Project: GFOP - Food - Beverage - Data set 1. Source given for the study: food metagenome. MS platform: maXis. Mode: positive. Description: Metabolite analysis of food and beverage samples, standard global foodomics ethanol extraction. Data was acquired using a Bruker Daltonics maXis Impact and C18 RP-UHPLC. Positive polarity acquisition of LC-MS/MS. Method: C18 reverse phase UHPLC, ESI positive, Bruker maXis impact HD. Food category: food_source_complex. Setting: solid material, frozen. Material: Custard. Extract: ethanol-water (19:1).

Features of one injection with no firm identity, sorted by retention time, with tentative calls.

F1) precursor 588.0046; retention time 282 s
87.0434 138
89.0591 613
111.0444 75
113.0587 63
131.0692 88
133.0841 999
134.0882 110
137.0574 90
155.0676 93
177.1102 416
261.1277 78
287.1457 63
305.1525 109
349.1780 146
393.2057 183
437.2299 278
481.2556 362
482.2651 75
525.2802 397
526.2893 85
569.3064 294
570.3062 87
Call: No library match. No formula scored well. Fragments with one fitting formula: 89.0591 C4H9O2+, 87.0434 C4H7O2+. Possible markers: 89.0591 (polyethylene glycol unit).

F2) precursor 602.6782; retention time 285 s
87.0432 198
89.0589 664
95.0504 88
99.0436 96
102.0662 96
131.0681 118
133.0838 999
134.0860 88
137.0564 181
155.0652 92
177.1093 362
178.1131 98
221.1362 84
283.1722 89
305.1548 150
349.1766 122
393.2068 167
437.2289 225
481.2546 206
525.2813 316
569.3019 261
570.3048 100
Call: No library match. No formula scored well. Fragments with one fitting formula: 95.0504 C6H7O+, 89.0589 C4H9O2+, 87.0432 C4H7O2+. Possible markers: 89.0589 (polyethylene glycol unit).

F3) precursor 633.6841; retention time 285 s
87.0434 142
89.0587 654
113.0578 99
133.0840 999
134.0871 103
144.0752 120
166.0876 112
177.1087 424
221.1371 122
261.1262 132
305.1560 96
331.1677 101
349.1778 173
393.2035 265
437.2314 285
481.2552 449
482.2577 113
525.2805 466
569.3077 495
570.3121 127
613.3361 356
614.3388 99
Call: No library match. No formula scored well. Fragments with one fitting formula: 89.0587 C4H9O2+, 87.0434 C4H7O2+. Possible markers: 89.0587 (polyethylene glycol unit).

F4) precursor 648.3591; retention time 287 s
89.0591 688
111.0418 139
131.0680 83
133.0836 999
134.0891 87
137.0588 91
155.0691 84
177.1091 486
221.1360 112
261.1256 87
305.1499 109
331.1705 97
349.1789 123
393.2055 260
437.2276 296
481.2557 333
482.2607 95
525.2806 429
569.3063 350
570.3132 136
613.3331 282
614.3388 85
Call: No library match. No formula scored well. Precursor loses C6H6 to 570.3132. Fragments with one fitting formula: 89.0591 C4H9O2+. Possible markers: 89.0591 (polyethylene glycol unit).

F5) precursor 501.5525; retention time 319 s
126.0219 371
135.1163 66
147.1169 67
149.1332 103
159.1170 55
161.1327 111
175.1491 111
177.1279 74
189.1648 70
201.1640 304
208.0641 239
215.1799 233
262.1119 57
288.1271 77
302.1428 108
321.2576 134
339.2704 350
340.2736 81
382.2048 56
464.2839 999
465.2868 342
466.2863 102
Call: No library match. No formula scored well. Fragments with one fitting formula: 161.1327 C12H17+, 159.1170 C12H15+, 149.1332 C11H17+, 147.1169 C11H15+.

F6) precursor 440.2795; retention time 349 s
104.1087 197
125.0008 55 C2H6O4P+
184.0742 999 C5H15NO4P+
185.0703 58
257.2183 56
440.2819 138 C20H43NO7P+ precursor
Call: Likely the lipid LPC 12:0 (C20H42NO7P, [M+H]+). A better scan would help confirm this. (p = 0.88)

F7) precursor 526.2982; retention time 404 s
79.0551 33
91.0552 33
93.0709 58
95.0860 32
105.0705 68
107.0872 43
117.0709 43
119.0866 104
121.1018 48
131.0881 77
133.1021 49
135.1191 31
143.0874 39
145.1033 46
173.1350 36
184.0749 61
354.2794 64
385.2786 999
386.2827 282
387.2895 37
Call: Ion formula C27H45NO7P+; adduct and structure open.

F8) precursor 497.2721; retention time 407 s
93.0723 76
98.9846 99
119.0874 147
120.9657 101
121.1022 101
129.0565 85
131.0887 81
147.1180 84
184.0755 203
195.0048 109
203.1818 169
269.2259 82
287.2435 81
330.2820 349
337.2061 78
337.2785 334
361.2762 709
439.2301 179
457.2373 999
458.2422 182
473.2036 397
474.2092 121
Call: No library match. No formula scored well. Fragments with one fitting formula: 147.1180 C11H15+, 121.1022 C9H13+.

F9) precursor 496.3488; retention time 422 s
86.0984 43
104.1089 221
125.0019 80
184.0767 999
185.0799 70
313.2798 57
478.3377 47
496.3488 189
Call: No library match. Tentative formulas, best first: C28H50NO4S+ 0.11.

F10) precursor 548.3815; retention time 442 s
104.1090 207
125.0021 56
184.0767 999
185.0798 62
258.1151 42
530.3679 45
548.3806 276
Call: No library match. No formula scored well.

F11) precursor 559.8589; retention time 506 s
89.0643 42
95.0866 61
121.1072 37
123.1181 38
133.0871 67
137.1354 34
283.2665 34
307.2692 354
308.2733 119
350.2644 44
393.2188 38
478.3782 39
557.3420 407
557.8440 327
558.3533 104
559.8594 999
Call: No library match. No formula scored well. Fragments with one fitting formula: 123.1181 C9H15+, 95.0866 C7H11+.

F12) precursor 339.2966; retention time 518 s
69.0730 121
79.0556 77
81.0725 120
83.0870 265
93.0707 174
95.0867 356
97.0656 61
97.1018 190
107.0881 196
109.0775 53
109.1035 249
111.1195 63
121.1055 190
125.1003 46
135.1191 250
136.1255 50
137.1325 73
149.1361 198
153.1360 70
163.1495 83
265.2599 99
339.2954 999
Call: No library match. No formula scored well. Fragments with one fitting formula: 137.1325 C10H17+, 97.1018 C7H13+, 97.0656 C6H9O+, 95.0867 C7H11+, 93.0707 C7H9+, 79.0556 C6H7+.

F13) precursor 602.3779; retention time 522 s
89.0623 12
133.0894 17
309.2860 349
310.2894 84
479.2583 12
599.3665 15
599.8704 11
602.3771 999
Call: Tentative composition C29H58NNaO8P+. This ion alone may not settle the call.

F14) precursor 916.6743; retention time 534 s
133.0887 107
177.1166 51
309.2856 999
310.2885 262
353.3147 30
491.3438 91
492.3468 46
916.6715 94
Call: Tentative composition C54H95NO8P+. A better scan would help confirm this. Some main peaks are unassigned, so the spectrum may be mixed.

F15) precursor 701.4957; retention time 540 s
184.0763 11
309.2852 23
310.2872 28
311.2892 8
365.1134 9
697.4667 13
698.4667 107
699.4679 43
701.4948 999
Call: Tentative composition C39H72O8P+. The selected precursor is its M+2 isotope peak.

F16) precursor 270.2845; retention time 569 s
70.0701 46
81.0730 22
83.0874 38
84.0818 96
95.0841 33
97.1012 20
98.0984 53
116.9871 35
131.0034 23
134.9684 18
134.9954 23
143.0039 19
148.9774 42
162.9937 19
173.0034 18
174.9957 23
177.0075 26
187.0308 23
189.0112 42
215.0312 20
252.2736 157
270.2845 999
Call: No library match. No formula scored well. Precursor loses H2O to 252.2736.

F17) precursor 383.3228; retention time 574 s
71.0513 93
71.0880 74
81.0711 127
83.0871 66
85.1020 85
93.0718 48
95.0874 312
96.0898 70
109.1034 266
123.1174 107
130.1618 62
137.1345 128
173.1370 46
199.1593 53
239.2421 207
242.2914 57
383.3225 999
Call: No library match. No formula scored well. Fragments with one fitting formula: 123.1174 C9H15+, 85.1020 C6H13+, 81.0711 C6H9+.

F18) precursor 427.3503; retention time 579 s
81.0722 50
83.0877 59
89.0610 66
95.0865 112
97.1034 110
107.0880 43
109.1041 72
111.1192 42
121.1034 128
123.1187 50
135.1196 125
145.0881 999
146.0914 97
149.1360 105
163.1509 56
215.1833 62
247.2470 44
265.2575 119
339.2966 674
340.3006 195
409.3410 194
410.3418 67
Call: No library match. No formula scored well. Precursor loses H2O to 409.3410. Fragments with one fitting formula: 95.0865 C7H11+, 89.0610 C4H9O2+.

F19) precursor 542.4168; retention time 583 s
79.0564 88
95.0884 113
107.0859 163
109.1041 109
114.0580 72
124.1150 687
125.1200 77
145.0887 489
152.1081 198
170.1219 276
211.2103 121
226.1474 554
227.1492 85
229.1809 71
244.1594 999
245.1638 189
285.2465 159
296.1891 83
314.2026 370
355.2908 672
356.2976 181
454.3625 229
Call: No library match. No formula scored well. Fragments with one fitting formula: 152.1081 C9H14NO+, 107.0859 C8H11+.

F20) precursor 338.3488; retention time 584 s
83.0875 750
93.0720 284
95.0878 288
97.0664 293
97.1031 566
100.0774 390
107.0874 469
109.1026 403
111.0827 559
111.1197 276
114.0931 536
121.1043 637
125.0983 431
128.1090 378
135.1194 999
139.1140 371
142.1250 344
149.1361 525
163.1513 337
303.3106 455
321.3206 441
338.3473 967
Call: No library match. No formula scored well. Precursor loses NH3 to 321.3206, H2O + NH3 to 303.3106.

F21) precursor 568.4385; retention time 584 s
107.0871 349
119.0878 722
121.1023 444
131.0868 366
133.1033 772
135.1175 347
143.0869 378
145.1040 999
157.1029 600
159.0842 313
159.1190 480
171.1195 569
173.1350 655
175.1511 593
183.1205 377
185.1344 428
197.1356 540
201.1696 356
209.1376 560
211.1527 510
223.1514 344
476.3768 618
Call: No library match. No formula scored well. Fragments with one fitting formula: 143.0869 C11H11+, 135.1175 C10H15+, 131.0868 C10H11+, 121.1023 C9H13+.

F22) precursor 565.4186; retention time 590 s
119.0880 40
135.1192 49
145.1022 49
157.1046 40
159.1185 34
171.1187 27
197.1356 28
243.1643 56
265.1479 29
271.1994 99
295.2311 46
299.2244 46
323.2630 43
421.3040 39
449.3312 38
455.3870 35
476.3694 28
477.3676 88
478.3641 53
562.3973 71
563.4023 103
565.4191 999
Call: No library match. No formula scored well. Fragments with one fitting formula: 145.1022 C11H13+.
